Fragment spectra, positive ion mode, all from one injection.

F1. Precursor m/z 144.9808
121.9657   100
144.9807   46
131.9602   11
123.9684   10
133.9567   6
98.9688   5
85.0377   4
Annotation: Likely inorganic or metal-containing ion. Retention 801 s.

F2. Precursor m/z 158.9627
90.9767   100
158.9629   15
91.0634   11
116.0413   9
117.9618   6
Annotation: Likely salt cluster ion: C2H2O4Na3+. A better scan would help confirm this. Retention 801 s.

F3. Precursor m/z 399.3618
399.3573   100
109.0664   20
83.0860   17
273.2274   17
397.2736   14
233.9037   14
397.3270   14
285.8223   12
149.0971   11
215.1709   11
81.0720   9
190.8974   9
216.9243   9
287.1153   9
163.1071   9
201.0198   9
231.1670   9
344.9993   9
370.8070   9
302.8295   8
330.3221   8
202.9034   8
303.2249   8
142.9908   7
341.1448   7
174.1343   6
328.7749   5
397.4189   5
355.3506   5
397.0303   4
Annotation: Small ions: 163.1071 C6H15N2O3+, 83.0860 C6H11+. No confident formula. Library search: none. Retention 802 s.

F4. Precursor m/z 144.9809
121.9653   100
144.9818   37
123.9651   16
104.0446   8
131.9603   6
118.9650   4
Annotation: Likely inorganic or metal-containing ion. Retention 802 s.

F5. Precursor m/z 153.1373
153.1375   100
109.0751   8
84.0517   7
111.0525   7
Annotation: Ion formula probably C9H17N2+. A better scan would help confirm this. Retention 804 s.

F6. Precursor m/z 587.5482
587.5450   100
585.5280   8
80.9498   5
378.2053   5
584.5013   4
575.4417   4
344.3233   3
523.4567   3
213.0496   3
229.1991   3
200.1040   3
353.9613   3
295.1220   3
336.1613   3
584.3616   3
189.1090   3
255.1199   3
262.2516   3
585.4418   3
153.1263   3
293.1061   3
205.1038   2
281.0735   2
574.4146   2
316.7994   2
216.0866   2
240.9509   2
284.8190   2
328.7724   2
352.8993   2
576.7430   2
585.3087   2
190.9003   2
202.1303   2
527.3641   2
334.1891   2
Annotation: Ion formula probably C36H72N2NaO2+. This ion alone may not settle the call. Retention 804 s.

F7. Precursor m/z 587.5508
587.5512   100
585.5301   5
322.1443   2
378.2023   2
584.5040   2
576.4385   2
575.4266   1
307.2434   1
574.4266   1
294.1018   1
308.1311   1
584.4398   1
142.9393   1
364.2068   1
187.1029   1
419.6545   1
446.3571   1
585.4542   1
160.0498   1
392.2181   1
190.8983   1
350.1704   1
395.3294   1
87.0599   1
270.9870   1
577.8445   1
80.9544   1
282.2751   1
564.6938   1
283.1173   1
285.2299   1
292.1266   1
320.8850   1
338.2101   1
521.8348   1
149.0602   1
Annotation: Ion formula probably C36H72N2NaO2+. This ion alone may not settle the call. Retention 806 s.

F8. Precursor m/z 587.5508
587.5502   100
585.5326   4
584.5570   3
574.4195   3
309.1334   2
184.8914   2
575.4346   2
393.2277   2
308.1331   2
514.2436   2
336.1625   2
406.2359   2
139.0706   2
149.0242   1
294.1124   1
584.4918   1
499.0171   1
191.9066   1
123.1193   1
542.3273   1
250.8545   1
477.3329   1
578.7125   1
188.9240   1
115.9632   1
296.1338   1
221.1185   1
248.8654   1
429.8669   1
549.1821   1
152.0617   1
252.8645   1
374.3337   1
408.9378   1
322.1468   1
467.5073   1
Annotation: Ion formula probably C36H72N2NaO2+. This ion alone may not settle the call. Retention 807 s.

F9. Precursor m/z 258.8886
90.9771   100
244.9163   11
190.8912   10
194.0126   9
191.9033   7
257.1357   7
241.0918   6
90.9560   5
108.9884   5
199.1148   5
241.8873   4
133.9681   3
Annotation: Likely inorganic or metal-containing ion. A better scan would help confirm this. Retention 808 s.

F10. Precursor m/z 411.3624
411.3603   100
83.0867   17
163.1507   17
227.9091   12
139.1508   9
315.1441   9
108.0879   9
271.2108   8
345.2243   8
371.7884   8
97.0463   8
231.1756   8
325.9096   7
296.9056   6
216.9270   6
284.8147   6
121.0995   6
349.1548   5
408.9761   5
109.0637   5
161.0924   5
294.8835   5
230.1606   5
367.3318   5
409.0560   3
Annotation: Ion formula probably C29H47O+. A better scan would help confirm this. Retention 808 s.

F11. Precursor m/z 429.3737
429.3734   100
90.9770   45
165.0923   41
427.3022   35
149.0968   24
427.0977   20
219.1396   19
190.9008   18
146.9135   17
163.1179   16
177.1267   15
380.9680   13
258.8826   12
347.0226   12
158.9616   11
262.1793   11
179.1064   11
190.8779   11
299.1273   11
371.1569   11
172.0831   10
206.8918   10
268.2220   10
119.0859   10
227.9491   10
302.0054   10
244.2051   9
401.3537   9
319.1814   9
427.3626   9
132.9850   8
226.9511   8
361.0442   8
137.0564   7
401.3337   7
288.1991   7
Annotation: The ion is C29H49O2+. A better scan would help confirm this. Some main peaks are unassigned, so the spectrum may be mixed. Retention 811 s.

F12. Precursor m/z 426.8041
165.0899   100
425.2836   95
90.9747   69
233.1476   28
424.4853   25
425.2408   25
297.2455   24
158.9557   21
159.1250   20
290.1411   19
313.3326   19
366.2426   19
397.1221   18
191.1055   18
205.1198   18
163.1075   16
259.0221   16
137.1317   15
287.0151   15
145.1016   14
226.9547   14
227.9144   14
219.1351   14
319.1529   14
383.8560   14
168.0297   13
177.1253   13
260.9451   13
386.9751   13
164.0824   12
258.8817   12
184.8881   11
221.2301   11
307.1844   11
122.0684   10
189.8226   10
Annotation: Small ions: 145.1016 C11H13+, 137.1317 C10H17+. No confident formula. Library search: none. Retention 813 s.

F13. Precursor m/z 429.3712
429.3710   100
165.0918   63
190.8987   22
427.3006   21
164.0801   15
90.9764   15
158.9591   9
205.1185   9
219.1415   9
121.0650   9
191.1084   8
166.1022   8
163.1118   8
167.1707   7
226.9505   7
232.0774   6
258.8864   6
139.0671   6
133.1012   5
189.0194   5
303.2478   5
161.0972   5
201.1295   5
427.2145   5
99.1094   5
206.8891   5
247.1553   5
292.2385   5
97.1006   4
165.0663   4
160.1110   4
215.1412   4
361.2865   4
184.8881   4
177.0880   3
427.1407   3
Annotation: The ion is C29H49O2+. Retention 813 s.

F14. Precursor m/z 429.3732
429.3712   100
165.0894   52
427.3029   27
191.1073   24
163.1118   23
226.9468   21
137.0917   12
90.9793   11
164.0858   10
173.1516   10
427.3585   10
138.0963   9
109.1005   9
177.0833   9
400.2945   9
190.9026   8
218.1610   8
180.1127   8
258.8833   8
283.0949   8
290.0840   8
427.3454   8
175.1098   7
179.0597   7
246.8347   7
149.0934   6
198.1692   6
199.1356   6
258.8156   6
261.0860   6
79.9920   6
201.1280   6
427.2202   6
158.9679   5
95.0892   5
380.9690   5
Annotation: The ion is C29H49O2+. A better scan would help confirm this. Retention 815 s.

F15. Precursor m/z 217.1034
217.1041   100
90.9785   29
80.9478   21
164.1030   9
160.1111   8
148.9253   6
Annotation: Likely inorganic or metal-containing ion. A better scan would help confirm this. Retention 817 s.

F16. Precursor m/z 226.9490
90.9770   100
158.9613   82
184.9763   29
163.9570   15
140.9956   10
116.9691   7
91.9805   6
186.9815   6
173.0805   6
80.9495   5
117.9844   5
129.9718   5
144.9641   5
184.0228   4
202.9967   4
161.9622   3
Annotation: Likely salt cluster ion: C3H3O6Na4+. A better scan would help confirm this. Retention 819 s.

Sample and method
Organism: Mus musculus
Instrument: maXis
Preparation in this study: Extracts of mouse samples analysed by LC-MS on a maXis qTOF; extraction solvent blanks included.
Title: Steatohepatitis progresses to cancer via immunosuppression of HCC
